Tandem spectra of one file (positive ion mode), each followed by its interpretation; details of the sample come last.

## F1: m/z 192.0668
91.053 6 C7H7+ benzyl/tropylium
107.049 29 C7H7O+ loss of C3H3NO2
108.058 6
117.057 5
128.049 72 C9H6N+ loss of CH2O2 + H2O
129.050 5
132.045 43 C8H6NO+ loss of C2H4O2
135.045 13 C8H7O2+ loss of C2H3NO
139.008 6
146.060 100 C9H8NO+ loss of CH2O2
147.064 16
147.094 5
Result: [M+H]+ of C10H9NO3, probably (2-oxo-2,3-dihydro-1H-indol-3-yl)acetic acid, O=C(O)CC1C(O)=Nc2ccccc21. Class: Indoles and derivatives. Confidence 0.86. tR 172 s.
Possible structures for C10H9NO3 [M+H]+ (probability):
  86% (2-oxo-2,3-dihydro-1H-indol-3-yl)acetic acid, O=C(O)CC1C(O)=Nc2ccccc21
  14% other

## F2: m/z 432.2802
70.062 7
89.060 100 C4H9O2+
123.078 8
129.102 9
133.085 76 C6H13O3+
177.114 10
195.072 7
259.092 6
297.144 11
Result: [M+NH4]+ of C18H38O10, probably Nonaethylene glycol, OCCOCCOCCOCCOCCOCCOCCOCCOCCO. Class: Organooxygen compounds. Confidence 0.84. tR 210 s.
Possible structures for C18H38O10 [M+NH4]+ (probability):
  84% Nonaethylene glycol, OCCOCCOCCOCCOCCOCCOCCOCCOCCO
  16% other

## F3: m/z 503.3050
89.060 100 C4H9O2+
133.085 90 C6H13O3+
134.089 9
157.068 7
177.110 16
197.126 5
203.064 7
209.087 6
291.119 6
295.152 6
297.058 5
501.189 7
501.266 7
Result: [M+H]+ of C22H46O12, probably undecaethylene glycol, OCCOCCOCCOCCOCCOCCOCCOCCOCCOCCOCCO. Class: Organooxygen compounds. This scan alone may not settle the call. Confidence 0.87. tR 223 s.
Possible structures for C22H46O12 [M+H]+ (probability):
  87% undecaethylene glycol, OCCOCCOCCOCCOCCOCCOCCOCCOCCOCCOCCO
  13% other

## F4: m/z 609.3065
209.079 2
219.079 2
223.100 2
237.116 1
249.114 2 C14H17O4+
251.127 2
267.116 2
267.156 3
291.124 1 C16H19O5+
295.110 1
307.150 1
309.136 2 C16H21O6+
311.116 1 C15H19O7+
321.125 2
323.144 6
337.119 2
353.156 2
365.162 1
365.188 1
369.148 1
609.308 100 C26H50NaO14+ (precursor)
Result: Tentative composition C26H50NaO14+. This ion alone may not settle the call. Confidence 0.68. tR 227 s.

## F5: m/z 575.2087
171.035 3
195.069 3
195.100 5
197.082 4
255.122 5
267.155 19 C13H24NaO4+
268.158 3
269.133 5
279.114 3
281.138 5
285.158 4
289.135 3
299.108 3
319.112 3 C15H20NaO6+
329.158 16
330.153 3
335.154 3
345.153 3
572.324 19
573.331 4
575.210 100 C27H36NaO12+ (precursor)
Result: C27H36NaO12+; most likely C27H36O12 as [M+Na]+. No structure assigned. This ion alone may not settle the call. Confidence 0.81. tR 228 s.

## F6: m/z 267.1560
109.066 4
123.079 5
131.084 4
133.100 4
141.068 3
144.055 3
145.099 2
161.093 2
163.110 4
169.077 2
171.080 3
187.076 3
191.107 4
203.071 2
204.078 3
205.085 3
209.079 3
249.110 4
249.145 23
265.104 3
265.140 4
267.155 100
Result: Precursor loses H2O to 249.145. Tentative formulas, best first: C13H24NaO4+ 0.15. tR 229 s.

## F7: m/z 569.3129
123.040 2
249.111 4
253.104 2
263.131 2 C15H19O4+
267.121 2
267.156 26
268.158 5
269.132 2
279.120 2
293.135 2
295.105 2 C11H19O9+
309.164 2
311.151 2 C16H23O6+
323.182 2
325.158 4
327.174 2
329.156 4
339.137 2
341.155 4
357.156 2
567.311 2
569.312 100 C24H50NaO13+ (precursor)
Result: [M+Na]+ of C24H50O13, probably dodecaethylene glycol, OCCOCCOCCOCCOCCOCCOCCOCCOCCOCCOCCOCCO. This ion alone may not settle the call. Confidence 0.73. tR 231 s.

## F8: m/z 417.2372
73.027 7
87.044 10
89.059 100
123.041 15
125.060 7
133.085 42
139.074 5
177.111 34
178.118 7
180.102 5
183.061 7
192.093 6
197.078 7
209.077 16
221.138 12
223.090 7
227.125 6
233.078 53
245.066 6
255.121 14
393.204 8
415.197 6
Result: Low-mass fragments fit 89.059 C4H9O2+, 87.044 C4H7O2+, 73.027 C3H5O2+. Often a marker: 89.059 (polyethylene glycol unit); isomers are possible. tR 253 s.

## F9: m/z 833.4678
207.057 1
211.092 1
239.092 1 C12H15O5+
255.125 1
517.234 1
833.467 100 C36H74NaO19+ (precursor)
Result: Tentative composition C36H74NaO19+. Class: Organooxygen compounds. This ion alone may not settle the call. Confidence 0.77. tR 254 s.

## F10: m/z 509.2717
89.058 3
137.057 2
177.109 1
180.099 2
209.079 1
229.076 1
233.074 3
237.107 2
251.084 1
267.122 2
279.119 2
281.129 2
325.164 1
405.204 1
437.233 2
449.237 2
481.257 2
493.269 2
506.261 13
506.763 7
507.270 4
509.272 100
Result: Low-mass fragments fit 89.058 C4H9O2+. Often a marker: 89.058 (polyethylene glycol unit); isomers are possible. tR 255 s.

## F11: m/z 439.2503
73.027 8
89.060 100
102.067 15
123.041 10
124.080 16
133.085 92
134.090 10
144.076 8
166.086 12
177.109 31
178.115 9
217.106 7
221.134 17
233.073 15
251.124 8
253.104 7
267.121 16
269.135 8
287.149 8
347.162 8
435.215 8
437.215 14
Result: Low-mass fragments fit 89.060 C4H9O2+, 73.027 C3H5O2+. Often a marker: 89.060 (polyethylene glycol unit); isomers are possible. tR 256 s.

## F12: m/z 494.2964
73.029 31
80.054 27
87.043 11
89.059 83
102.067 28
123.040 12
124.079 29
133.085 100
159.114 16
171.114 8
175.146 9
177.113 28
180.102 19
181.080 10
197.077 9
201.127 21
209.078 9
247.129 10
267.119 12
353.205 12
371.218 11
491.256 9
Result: Low-mass fragments fit 89.059 C4H9O2+, 87.043 C4H7O2+, 73.029 C3H5O2+. Often a marker: 89.059 (polyethylene glycol unit); isomers are possible. tR 265 s.

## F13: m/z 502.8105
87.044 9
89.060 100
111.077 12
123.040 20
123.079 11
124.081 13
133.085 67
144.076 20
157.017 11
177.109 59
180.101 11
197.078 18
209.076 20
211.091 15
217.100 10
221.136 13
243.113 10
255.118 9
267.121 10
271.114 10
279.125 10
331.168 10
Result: Low-mass fragments fit 89.060 C4H9O2+, 87.044 C4H7O2+. Often a marker: 89.060 (polyethylene glycol unit); isomers are possible. tR 266 s.

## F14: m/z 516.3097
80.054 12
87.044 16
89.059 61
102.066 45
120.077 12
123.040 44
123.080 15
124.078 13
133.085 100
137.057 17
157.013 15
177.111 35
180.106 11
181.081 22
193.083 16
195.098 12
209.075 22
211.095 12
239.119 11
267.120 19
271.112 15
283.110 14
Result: Low-mass fragments fit 89.059 C4H9O2+, 87.044 C4H7O2+. Often a marker: 89.059 (polyethylene glycol unit); isomers are possible. tR 268 s.

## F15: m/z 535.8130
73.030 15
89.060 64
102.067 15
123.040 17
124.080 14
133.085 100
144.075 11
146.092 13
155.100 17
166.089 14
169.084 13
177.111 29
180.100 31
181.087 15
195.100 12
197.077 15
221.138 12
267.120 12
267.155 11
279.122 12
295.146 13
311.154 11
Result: Low-mass fragments fit 89.060 C4H9O2+, 73.030 C3H5O2+. Often a marker: 89.060 (polyethylene glycol unit); isomers are possible. tR 269 s.

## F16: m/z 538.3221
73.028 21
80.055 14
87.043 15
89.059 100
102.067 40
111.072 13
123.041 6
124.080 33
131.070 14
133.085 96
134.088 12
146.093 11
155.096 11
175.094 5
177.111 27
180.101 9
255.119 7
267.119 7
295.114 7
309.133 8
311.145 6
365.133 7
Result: Low-mass fragments fit 89.059 C4H9O2+, 87.043 C4H7O2+, 73.028 C3H5O2+. Often a marker: 89.059 (polyethylene glycol unit); isomers are possible. tR 270 s.

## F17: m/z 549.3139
87.044 8 C4H7O2+
89.059 72 C4H9O2+
102.066 11
131.069 6 C6H11O3+
133.084 100 C6H13O3+
134.087 6
144.075 19
166.089 9
177.111 62 C8H17O4+
178.116 6
181.082 6
197.076 11
209.077 7
221.137 10 C10H21O5+
255.117 7
267.117 7
287.146 8 C21H19O+
307.146 5
323.146 6
347.161 5
393.198 6
523.268 5
Result: C23H49O14+; most likely C23H48O14 as [M+H]+. No structure assigned. Confidence 0.80. tR 270 s.
Possible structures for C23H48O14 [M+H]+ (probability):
  17% OCCOCCOCCOCCOCCOC(CO)(CO)OCCOCCOCCOCCOCCO
  83% other

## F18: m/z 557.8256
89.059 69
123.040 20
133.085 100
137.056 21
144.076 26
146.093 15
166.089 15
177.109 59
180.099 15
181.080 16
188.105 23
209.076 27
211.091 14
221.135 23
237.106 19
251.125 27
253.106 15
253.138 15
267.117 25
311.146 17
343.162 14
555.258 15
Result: Low-mass fragments fit 144.076 C5H10N3O2+, 89.059 C4H9O2+. Often a marker: 89.059 (polyethylene glycol unit); isomers are possible. tR 270 s.

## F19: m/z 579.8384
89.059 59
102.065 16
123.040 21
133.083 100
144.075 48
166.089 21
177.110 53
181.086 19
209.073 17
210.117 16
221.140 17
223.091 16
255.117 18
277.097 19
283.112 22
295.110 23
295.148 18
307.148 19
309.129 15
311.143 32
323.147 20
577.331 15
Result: Low-mass fragments fit 144.075 C5H10N3O2+, 89.059 C4H9O2+. Often a marker: 89.059 (polyethylene glycol unit); isomers are possible. tR 273 s.

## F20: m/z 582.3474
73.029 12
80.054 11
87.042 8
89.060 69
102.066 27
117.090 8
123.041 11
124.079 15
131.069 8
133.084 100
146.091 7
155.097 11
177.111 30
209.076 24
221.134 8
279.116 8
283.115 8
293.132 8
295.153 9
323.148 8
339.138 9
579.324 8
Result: Low-mass fragments fit 146.091 C5H12N3O2+, 89.060 C4H9O2+, 73.029 C3H5O2+. Often a marker: 89.060 (polyethylene glycol unit); isomers are possible. tR 275 s.

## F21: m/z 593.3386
87.042 6
89.059 25
133.084 47
134.088 6
144.075 21 C5H10N3O2+
155.097 6
166.088 29 C9H12NO2+
175.092 4
177.111 33
188.101 5 C7H14N3O3+
221.135 7
323.142 5
343.163 28
344.168 24
345.178 62
346.182 15
467.240 5 C28H35O6+
468.245 100 C26H34N3O5+
469.250 31
470.262 44 C26H36N3O5+
471.264 15
591.309 15
Result: C33H45N4O6+; most likely C33H44N4O6 as [M+H]+. No structure assigned. Class: Tetrapyrroles and derivatives. This scan alone may not settle the call. Confidence 0.82. tR 275 s.
Possible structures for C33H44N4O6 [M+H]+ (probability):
  10% CCC1=C(C)C(=O)NC1CC1=NC(=Cc2[nH]c(CC3NC(=O)C(CC)C3C)c(C)c2CCC(=O)O)C(CCC(=O)O)=C1C (in silico)
  3% CCC=C(C)C(Cc1[nH]c(C=C2N=C(CC3NC(=O)C(C)=C3CC)C(C)=C2CCC(=O)O)c(CCC(=O)O)c1C)NC=O
  87% other

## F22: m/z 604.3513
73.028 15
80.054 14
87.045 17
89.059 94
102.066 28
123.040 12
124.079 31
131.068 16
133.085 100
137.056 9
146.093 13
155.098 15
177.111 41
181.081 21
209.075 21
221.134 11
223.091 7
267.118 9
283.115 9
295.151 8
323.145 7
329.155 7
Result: Low-mass fragments fit 89.059 C4H9O2+, 87.045 C4H7O2+, 73.028 C3H5O2+. Often a marker: 89.059 (polyethylene glycol unit); isomers are possible. tR 276 s.

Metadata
Organism: Homo sapiens
Acquired on: maXis
Material: feces (swab extract)
Extract: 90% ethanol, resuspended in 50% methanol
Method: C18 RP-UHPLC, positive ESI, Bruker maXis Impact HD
Title: feeding study
Accession: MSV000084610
